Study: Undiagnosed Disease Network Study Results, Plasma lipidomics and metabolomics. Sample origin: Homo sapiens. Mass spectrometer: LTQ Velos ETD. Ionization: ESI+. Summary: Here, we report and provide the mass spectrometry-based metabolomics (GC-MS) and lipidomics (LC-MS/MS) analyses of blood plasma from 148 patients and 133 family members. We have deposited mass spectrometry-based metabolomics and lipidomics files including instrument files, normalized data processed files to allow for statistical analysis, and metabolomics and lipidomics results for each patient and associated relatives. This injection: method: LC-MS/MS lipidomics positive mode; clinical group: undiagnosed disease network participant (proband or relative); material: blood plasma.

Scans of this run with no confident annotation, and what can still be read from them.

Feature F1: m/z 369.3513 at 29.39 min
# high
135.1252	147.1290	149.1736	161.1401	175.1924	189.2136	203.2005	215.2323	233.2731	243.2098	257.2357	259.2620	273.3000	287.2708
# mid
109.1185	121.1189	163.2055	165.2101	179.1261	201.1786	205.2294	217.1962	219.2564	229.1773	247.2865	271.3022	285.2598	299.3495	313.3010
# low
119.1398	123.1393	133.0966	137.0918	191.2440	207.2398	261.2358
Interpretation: Best ion formula, uncertain: C27H45+. Much of the strong signal is not assigned to this ion.

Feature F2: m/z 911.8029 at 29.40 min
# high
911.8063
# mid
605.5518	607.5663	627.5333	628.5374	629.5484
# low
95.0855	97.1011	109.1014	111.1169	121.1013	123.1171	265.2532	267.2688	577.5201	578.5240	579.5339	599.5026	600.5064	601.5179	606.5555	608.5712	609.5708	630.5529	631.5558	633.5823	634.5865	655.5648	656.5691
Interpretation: Main product ions: 655.5648 C41H76NaO4+, 627.5333 C39H72NaO4+, 605.5518 C39H73O4+, 599.5026 C37H68NaO4+. Ion C57H108NaO6+, likely [M+Na]+ of C57H108O6; structure open. Likely class: Glycerolipids. Confidence 0.87.

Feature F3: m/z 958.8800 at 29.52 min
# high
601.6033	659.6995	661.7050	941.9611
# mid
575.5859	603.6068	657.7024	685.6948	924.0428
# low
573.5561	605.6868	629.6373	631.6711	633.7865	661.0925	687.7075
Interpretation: The ion is C61H116NO6+. This scan alone may not settle the call.

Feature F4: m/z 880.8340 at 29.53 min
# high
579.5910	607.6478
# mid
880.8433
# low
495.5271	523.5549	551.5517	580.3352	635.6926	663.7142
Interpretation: The ion is C55H110NO6+. This scan alone may not settle the call.

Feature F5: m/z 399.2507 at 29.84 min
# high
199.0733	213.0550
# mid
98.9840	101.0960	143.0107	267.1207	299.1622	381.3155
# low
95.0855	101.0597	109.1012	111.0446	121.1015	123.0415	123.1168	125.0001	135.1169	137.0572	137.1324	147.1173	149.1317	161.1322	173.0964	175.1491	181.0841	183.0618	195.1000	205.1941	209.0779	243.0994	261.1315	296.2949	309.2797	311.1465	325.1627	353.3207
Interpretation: Tentatively Tri(butoxyethyl)phosphate, CCCCOCCOP(=O)(OCCOCCCC)OCCOCCCC (C18H39O7P, [M+H]+). Likely class: Organic phosphoric acids and derivatives. Confidence 0.54.
Ranked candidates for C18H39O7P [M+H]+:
54% Tri(butoxyethyl)phosphate, CCCCOCCOP(=O)(OCCOCCCC)OCCOCCCC
46% something else

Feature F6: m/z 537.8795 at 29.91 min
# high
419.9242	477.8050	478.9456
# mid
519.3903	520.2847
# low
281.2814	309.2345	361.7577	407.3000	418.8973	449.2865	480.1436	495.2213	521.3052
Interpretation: Reads as inorganic or metal-containing ion. This scan alone may not settle the call. Confidence 0.78.

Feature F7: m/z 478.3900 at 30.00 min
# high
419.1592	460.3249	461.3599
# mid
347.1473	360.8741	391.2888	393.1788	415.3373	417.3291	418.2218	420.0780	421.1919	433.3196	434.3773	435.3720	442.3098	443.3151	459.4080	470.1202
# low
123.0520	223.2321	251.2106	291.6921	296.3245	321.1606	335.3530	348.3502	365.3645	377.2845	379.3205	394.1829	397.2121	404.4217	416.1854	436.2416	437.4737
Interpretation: Best ion formula, uncertain: C29H52NO4+. This scan alone may not settle the call.

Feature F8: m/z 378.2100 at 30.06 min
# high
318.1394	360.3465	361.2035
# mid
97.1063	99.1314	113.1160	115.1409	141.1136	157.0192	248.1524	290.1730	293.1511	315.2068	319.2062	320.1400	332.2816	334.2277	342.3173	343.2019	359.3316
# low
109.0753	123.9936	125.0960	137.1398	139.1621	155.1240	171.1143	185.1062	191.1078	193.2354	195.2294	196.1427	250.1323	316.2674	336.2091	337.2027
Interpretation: Small ions: 141.1136 C6H13N4+, 125.0960 C8H13O+.

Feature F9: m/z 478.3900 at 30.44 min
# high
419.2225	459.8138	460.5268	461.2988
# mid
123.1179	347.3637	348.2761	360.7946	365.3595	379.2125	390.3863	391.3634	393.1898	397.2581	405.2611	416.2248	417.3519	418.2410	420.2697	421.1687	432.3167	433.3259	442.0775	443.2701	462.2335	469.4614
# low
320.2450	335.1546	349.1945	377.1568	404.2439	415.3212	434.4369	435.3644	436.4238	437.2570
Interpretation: Best ion formula, uncertain: C29H52NO4+. This scan alone may not settle the call.

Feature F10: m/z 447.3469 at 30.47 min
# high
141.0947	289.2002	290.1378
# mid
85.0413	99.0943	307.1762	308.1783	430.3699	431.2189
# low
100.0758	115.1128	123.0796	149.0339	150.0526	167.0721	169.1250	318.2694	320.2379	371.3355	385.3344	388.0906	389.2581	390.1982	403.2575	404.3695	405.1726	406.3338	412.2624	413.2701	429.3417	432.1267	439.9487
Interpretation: Best ion formula, uncertain: C28H47O4+. This scan alone may not settle the call. Much of the strong signal is not assigned to this ion.

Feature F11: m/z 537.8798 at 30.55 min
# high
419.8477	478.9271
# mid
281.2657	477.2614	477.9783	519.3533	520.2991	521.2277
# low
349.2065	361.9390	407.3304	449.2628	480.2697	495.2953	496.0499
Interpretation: Reads as inorganic or metal-containing ion. This scan alone may not settle the call. Confidence 0.78.

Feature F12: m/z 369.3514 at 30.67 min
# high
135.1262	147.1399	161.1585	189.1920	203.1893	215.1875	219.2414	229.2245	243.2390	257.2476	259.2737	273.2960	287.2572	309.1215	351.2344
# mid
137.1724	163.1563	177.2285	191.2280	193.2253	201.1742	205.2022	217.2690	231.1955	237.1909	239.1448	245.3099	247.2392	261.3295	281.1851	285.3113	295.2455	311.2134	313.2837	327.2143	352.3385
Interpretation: Best ion formula, uncertain: C27H45+. This scan alone may not settle the call.

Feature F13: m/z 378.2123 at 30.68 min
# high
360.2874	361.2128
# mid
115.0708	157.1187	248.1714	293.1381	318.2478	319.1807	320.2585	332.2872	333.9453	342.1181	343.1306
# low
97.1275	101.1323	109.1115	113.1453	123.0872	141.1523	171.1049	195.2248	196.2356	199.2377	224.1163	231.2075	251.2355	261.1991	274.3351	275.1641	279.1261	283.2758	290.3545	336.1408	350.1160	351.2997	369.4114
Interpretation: Best ion formula, uncertain: C17H32NO8+. This scan alone may not settle the call.

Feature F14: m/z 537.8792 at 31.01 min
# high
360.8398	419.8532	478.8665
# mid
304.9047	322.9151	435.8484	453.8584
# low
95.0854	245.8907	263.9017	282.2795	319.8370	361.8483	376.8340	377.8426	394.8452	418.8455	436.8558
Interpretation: Reads as inorganic or metal-containing ion. Confidence 0.80.

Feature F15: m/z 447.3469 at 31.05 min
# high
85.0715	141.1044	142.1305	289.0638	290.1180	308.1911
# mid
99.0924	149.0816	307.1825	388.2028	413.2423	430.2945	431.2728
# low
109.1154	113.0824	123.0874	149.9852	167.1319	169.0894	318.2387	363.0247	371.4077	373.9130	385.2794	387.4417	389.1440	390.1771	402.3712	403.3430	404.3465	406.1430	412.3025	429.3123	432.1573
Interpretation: Best ion formula, uncertain: C28H47O4+. This scan alone may not settle the call. Much of the strong signal is not assigned to this ion.

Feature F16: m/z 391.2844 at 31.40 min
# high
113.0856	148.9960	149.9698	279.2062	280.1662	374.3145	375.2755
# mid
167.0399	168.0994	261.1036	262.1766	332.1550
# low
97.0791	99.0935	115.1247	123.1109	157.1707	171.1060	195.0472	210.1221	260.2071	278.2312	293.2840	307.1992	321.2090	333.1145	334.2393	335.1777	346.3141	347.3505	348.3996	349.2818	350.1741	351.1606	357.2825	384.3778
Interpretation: Best ion formula, uncertain: C24H39O4+. Much of the strong signal is not assigned to this ion.
